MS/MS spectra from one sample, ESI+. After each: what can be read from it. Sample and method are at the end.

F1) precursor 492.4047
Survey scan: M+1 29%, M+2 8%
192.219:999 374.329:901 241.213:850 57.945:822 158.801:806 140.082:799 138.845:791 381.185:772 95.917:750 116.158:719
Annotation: Ion formula probably C30H54NO4+. A better scan would help confirm this. Some main peaks are unassigned, so the spectrum may be mixed. Elutes at 731 s. CE 23.

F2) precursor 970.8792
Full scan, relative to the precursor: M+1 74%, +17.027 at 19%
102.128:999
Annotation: Ion formula probably C62H116NO6+. Estimated probability 0.82. Elutes at 727 s. CE 23.

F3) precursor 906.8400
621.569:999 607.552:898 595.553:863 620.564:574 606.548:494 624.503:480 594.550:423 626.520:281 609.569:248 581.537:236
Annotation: Ion formula probably C57H110NO6+. What was isolated is the M+2 isotope of that ion. Estimated probability 0.57. The spectrum may be mixed. Elutes at 729 s. CE 23.

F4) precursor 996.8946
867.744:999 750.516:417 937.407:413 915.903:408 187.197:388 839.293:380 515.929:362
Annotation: Ion formula probably C64H118NO6+. Elutes at 733 s. CE 23.

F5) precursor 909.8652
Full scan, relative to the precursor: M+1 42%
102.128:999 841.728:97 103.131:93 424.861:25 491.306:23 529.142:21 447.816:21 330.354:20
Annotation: Ion formula C57H114NO6+; adduct and structure open. What was isolated is the M+1 isotope of that ion. Estimated probability 0.97. Elutes at 728 s. CE 23.

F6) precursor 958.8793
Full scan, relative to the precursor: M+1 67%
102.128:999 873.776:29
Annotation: Ion formula probably C61H116NO6+. Estimated probability 0.88. Elutes at 729 s. CE 23.

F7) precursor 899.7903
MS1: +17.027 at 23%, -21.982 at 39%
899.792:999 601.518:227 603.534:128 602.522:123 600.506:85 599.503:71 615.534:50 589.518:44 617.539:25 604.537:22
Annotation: Ion formula probably C57H104NO6+. Elutes at 733 s. CE 23.

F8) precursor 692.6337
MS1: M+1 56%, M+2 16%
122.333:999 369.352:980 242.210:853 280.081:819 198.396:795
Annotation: Ion formula probably C47H82NO2+. Some main peaks are unassigned, so the spectrum may be mixed. Elutes at 730 s. CE 23.

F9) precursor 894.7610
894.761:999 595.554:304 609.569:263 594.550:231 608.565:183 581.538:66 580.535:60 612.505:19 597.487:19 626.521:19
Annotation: Ion formula C56H102NaO6+; adduct and structure open. What was isolated is the M+1 isotope of that ion. The spectrum may be mixed. Elutes at 732 s. CE 23.

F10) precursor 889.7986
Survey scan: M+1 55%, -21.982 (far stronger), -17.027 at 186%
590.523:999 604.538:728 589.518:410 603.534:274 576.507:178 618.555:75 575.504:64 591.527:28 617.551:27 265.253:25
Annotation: Ion formula probably C55H105N2O6+. Another ion of the same compound would help confirm this. Estimated probability 0.56. Elutes at 730 s. CE 23.
Peak assignments: m/z 575.504 C37H67O4+; m/z 589.518 C38H69O4+; m/z 603.534 C39H71O4+

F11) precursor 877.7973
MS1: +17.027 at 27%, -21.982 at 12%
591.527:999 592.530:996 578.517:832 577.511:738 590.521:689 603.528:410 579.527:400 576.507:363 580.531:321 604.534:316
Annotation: Ion formula C54H105N2O6+; adduct and structure open. Another ion of the same compound would help confirm this. Elutes at 728 s. CE 23.

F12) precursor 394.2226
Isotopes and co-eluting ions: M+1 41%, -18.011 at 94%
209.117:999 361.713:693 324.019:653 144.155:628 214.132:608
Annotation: Ion formula probably C21H32NO6+. Elutes at 733 s. CE 23.

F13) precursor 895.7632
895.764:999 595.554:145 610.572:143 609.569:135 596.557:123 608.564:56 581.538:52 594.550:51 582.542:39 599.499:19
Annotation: Ion formula probably C56H102NaO6+. What was isolated is the M+2 isotope of that ion. The spectrum may be mixed. Elutes at 734 s. CE 23.

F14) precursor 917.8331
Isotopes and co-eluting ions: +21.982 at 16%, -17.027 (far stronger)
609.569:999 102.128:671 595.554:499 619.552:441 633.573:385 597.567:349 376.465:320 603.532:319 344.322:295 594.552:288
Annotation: Ion formula probably C58H110NO6+. What was isolated is the M+1 isotope of that ion. Estimated probability 0.74. Elutes at 732 s. CE 23.

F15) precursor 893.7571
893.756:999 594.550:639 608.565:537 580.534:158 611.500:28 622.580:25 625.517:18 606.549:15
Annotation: Ion formula C56H102NaO6+; adduct and structure open. Another ion of the same compound would help confirm this. The spectrum may be mixed. Elutes at 732 s. CE 23.

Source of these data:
Organism: Homo sapiens
MS platform: Thermo Orbitrap Exploris 240
Study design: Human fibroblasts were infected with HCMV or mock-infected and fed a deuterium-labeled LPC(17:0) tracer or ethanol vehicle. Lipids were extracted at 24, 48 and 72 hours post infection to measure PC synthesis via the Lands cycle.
Strain: HFF-hTERT fibroblasts
Time: 72 hours post infection
Treatment: HCMV infection (TB40/E-GFP)
Material: cultured fibroblast cells
Dataset: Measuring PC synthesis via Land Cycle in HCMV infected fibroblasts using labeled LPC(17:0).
